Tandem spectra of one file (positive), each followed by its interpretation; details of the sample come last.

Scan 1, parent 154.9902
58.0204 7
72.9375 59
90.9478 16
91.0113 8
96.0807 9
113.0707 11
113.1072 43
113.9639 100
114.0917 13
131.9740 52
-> Reads as inorganic or metal-containing ion. Estimated probability 0.80. Retention time: 11.7 min.

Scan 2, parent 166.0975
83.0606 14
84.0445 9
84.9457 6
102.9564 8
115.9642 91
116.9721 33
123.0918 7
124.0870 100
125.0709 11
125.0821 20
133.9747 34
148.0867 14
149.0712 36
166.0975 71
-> Ion formula C8H12N3O+; adduct and structure open. A better scan would help confirm this. Retention time: 11.7 min.

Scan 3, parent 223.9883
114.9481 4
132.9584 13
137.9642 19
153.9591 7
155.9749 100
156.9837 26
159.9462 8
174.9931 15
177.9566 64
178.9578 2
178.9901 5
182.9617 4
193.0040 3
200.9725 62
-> Reads as inorganic or metal-containing ion. Estimated probability 0.80. Retention time: 11.7 min.

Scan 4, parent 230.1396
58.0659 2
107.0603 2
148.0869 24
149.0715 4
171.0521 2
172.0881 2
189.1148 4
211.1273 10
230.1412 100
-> Ion formula probably C12H16N5+. Estimated probability 0.56. Retention time: 11.7 min.
Candidates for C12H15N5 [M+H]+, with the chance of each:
  Cc1cc(Nc2cc(C)nc(C)n2)nc(C)n1, p=0.18
  something else, p=0.82
Annotated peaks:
  230.1412 = C12H16N5+ (precursor)
  172.0881 = C10H10N3+ (loss of C2H6N2)
  148.0869 = C8H10N3+ (loss of C4H6N2)
  107.0603 = C6H7N2+
  58.0659 = C3H8N+

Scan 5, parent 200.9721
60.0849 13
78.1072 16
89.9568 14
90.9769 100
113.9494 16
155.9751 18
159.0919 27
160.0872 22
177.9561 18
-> Reads as inorganic or metal-containing ion. Estimated probability 0.80. Retention time: 11.7 min.

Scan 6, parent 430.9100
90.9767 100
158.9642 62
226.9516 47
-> Reads as inorganic or metal-containing ion. Estimated probability 0.80. Retention time: 11.8 min.

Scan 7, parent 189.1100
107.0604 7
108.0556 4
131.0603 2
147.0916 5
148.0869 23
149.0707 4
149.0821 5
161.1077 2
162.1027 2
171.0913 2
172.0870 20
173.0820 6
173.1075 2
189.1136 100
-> No confident formula. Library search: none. Retention time: 11.8 min.

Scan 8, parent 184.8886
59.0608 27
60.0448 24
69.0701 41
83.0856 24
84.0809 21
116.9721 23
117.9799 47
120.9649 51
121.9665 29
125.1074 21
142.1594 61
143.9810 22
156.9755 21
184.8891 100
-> Reads as inorganic or metal-containing ion. A better scan would help confirm this. Estimated probability 0.78. Retention time: 11.8 min.

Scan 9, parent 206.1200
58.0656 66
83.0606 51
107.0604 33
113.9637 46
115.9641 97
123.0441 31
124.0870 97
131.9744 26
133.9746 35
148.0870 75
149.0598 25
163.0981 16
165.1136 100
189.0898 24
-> No confident formula. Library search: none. Retention time: 11.8 min.

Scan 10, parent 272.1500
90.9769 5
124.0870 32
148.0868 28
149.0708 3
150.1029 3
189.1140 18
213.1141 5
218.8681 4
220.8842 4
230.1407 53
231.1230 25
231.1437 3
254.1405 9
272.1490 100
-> Neutral losses: H2O to 254.1405, C2H2O to 230.1407. No confident formula. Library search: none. Retention time: 11.8 min.

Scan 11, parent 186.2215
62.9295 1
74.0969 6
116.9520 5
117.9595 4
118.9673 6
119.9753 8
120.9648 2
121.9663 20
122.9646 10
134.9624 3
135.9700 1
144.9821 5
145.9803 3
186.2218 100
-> Ion formula probably C12H28N+. Retention time: 11.8 min.

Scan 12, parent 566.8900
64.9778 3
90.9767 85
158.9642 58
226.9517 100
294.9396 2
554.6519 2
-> Reads as inorganic or metal-containing ion. Estimated probability 0.80. Retention time: 11.8 min.

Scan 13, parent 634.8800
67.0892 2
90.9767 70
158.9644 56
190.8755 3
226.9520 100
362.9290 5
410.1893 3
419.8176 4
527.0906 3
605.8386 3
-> Reads as inorganic or metal-containing ion. Estimated probability 0.80. Retention time: 11.8 min.

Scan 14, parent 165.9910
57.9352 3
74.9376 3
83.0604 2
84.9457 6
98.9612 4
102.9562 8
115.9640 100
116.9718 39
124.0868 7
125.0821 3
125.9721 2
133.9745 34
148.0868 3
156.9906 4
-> Reads as inorganic or metal-containing ion. Estimated probability 0.80. Retention time: 11.8 min.

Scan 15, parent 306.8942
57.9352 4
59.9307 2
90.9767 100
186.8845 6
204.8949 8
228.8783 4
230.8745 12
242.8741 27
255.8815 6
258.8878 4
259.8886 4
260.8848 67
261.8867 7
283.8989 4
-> Reads as inorganic or metal-containing ion. Estimated probability 0.80. Retention time: 11.8 min.

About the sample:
Organism: Mus musculus
Acquired on: Q Exactive
Study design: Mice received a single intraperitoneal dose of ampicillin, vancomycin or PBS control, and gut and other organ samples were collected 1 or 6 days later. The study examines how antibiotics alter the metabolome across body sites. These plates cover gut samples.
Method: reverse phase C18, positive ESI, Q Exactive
Extract: methanol-water (1:1)
Project: ABX 3D Mouse Plates 1-16
Keywords: 3DMouse
